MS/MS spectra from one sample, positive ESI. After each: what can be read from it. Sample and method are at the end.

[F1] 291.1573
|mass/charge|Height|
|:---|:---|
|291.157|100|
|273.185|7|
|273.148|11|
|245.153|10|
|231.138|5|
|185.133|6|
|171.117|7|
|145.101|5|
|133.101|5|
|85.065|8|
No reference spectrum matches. Formula: undetermined. Low-mass fragments fit 171.117 C13H15+, 133.101 C10H13+, 85.065 C5H9O+. Observed at 7.4 min.

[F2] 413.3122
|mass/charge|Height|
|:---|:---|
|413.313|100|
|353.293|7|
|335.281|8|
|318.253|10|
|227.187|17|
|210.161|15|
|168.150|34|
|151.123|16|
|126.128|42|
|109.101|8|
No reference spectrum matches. Formula: undetermined. Low-mass fragments fit 151.123 C9H15N2+, 126.128 C8H16N+, 109.101 C8H13+. Observed at 7.4 min.

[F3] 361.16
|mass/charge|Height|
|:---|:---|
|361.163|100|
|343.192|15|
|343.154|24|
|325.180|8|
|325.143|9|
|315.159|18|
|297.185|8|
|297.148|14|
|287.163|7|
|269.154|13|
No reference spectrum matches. Formula: undetermined. Observed at 6.9 min.

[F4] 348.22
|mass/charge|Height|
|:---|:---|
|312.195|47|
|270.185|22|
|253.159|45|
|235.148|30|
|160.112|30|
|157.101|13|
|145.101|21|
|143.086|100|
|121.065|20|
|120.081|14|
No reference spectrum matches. Formula: undetermined. Low-mass fragments fit 160.112 C11H14N+, 143.086 C11H11+, 121.065 C8H9O+, 120.081 C8H10N+. Observed at 7.1 min.

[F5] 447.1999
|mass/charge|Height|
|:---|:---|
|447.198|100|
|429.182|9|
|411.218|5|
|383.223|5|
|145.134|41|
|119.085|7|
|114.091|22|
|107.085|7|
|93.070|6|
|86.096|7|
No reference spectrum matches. Formula: undetermined. Low-mass fragments fit 145.134 C7H17N2O+, 119.085 C9H11+, 114.091 C6H12NO+, 107.085 C8H11+, 93.070 C7H9+, 86.096 C5H12N+. Possible markers: 86.096 (leucine or isoleucine immonium). Observed at 7.3 min.

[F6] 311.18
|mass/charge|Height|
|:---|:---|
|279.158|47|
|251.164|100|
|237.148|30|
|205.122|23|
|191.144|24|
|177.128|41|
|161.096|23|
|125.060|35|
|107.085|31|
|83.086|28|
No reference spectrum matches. Formula: undetermined. Low-mass fragments fit 125.060 C7H9O2+, 107.085 C8H11+, 83.086 C6H11+. Observed at 7.4 min.

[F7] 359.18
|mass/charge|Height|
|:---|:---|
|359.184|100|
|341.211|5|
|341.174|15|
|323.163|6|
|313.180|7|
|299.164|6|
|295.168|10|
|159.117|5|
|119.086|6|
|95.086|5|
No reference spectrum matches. Formula: undetermined. Low-mass fragments fit 159.117 C12H15+, 119.086 C9H11+, 95.086 C7H11+. Observed at 7.4 min.

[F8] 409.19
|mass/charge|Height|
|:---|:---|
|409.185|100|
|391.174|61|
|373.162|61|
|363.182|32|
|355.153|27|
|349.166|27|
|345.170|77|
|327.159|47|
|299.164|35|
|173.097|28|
Probably not a sample metabolite as such: calcium adduct ion, CaC17H36NO5Cl+. Observed at 6.8 min.

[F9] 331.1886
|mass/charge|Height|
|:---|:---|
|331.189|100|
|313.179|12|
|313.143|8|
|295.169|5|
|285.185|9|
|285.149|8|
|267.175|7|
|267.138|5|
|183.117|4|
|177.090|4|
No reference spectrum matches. Formula: undetermined. Observed at 7.4 min.

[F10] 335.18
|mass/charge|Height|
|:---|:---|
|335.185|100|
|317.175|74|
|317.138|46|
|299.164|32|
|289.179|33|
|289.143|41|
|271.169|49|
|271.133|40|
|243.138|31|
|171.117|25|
Probably not a sample metabolite as such: calcium adduct ion, CaC14H33NO3S+. Observed at 6.9 min.

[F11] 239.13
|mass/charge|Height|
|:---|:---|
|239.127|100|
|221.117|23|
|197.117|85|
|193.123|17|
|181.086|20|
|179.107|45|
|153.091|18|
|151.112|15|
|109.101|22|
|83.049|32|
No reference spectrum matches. Formula: undetermined. Low-mass fragments fit 151.112 C10H15O+, 109.101 C8H13+. Observed at 7.6 min.

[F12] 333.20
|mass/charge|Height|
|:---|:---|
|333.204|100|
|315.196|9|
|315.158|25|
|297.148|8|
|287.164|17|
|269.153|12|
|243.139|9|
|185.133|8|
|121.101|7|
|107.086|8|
Probably not a sample metabolite as such: calcium adduct ion, CaC15H35NO2S+. Observed at 7.3 min.

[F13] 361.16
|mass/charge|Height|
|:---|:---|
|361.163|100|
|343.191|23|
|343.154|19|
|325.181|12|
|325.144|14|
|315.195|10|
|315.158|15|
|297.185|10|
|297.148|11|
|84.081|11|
Probably not a sample metabolite as such: calcium adduct ion, CaC15H31NO4S+. Observed at 7.5 min.

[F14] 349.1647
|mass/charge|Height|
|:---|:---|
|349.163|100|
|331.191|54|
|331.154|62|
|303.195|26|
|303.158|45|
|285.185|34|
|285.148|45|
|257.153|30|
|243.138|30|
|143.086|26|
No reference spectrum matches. Formula: undetermined. Low-mass fragments fit 143.086 C11H11+. Observed at 7.2 min.

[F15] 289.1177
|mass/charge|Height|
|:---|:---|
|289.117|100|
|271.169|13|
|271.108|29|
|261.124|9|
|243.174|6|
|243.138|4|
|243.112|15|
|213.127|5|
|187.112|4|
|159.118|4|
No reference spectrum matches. Formula: undetermined. Low-mass fragments fit 159.118 C12H15+. Observed at 7.6 min.

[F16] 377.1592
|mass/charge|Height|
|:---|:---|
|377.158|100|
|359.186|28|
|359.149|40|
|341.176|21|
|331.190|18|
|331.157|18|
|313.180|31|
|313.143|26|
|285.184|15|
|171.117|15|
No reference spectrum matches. Formula: undetermined. Low-mass fragments fit 171.117 C13H15+. Observed at 6.9 min.

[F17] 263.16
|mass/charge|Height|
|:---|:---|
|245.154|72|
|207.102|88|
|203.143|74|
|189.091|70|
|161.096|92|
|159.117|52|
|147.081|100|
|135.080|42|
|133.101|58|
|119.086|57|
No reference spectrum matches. Formula: undetermined. Observed at 7.5 min.

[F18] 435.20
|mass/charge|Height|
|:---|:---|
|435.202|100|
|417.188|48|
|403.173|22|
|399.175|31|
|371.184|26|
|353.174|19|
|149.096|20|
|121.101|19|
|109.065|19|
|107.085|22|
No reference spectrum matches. Formula: undetermined. Low-mass fragments fit 149.096 C10H13O+, 121.101 C9H13+, 109.065 C7H9O+, 107.085 C8H11+. Observed at 7.3 min.

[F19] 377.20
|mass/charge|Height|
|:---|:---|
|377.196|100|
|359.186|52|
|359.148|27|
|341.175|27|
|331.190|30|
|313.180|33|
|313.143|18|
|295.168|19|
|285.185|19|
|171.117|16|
Probably not a sample metabolite as such: calcium adduct ion, CaC17H36NO3Cl+. Observed at 7.4 min.

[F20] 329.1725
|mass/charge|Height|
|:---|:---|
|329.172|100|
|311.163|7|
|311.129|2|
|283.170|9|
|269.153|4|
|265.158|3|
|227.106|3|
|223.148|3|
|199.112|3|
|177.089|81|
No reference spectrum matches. Formula: undetermined. Observed at 7.5 min.

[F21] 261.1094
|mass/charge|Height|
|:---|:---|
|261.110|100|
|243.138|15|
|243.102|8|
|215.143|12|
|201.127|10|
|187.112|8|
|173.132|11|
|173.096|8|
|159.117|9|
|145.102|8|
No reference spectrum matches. Formula: undetermined. Low-mass fragments fit 159.117 C12H15+. Observed at 7.3 min.

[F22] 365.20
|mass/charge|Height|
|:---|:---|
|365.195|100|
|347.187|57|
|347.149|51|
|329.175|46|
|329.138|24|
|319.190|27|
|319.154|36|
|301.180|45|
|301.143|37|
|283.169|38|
Probably not a sample metabolite as such: calcium adduct ion, CaC16H36NO3Cl+. Observed at 6.9 min.

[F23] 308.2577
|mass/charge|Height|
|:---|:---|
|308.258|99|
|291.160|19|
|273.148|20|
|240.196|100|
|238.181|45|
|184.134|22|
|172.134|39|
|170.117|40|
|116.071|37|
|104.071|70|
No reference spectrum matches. Formula: undetermined. Low-mass fragments fit 172.134 C9H18NO2+, 170.117 C9H16NO2+, 116.071 C5H10NO2+, 104.071 C4H10NO2+. Observed at 7.0 min.

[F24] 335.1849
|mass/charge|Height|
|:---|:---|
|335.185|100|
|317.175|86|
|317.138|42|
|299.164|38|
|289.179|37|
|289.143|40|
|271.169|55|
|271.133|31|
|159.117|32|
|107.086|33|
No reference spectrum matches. Formula: undetermined. Low-mass fragments fit 159.117 C12H15+, 107.086 C8H11+. Observed at 7.5 min.

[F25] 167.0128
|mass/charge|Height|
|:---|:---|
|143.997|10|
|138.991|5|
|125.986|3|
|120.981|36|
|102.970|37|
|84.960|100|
Likely inorganic or metal-containing ion. Observed at 7.3 min.

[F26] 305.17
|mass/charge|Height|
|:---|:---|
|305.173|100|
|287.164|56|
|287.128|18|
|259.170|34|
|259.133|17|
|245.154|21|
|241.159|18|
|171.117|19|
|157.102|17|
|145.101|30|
Probably not a sample metabolite as such: calcium adduct ion, CaC13H31NO2S+. Observed at 7.2 min.

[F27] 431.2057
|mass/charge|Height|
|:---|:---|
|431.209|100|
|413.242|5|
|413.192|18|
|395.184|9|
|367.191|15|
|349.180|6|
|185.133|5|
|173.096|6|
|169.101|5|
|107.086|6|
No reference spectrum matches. Formula: undetermined. Low-mass fragments fit 169.101 C13H13+, 107.086 C8H11+. Observed at 7.5 min.

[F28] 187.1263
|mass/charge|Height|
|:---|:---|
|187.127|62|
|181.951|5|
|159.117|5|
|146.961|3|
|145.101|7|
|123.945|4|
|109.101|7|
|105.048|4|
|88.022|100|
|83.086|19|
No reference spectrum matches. Formula: undetermined. Low-mass fragments fit 109.101 C8H13+, 83.086 C6H11+. Observed at 7.3 min.

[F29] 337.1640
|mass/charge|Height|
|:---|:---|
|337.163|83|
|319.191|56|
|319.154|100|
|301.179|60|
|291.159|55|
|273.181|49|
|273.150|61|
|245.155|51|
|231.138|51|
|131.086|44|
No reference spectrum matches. Formula: undetermined. Low-mass fragments fit 131.086 C10H11+. Observed at 7.5 min.

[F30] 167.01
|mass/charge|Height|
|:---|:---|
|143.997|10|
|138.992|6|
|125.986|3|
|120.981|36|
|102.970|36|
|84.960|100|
Probably not a sample metabolite as such: calcium adduct ion, CaC3H8N2O2Na+. Observed at 7.5 min.

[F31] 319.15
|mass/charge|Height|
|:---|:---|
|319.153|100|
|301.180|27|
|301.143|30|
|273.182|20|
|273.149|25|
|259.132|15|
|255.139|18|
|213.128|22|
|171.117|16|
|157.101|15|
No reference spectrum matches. Formula: undetermined. Observed at 7.2 min.

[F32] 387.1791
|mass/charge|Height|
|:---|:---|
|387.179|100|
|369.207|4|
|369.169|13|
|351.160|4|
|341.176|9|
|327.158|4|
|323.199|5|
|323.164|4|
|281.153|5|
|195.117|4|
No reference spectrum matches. Formula: undetermined. Observed at 7.2 min.

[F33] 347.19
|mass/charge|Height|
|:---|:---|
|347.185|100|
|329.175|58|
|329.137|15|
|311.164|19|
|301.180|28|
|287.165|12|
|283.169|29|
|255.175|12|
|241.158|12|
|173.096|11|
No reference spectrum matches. Formula: undetermined. Observed at 7.2 min.

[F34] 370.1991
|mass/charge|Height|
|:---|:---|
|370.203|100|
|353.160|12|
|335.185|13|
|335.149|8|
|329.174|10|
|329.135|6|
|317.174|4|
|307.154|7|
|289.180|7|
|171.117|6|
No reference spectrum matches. Formula: undetermined. Low-mass fragments fit 171.117 C13H15+. Observed at 7.2 min.

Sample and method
Source given for the study: environmental samples
MS platform: Q Exactive
Extract: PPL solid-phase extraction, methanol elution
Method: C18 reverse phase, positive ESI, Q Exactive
Material: seawater dissolved organic matter
Data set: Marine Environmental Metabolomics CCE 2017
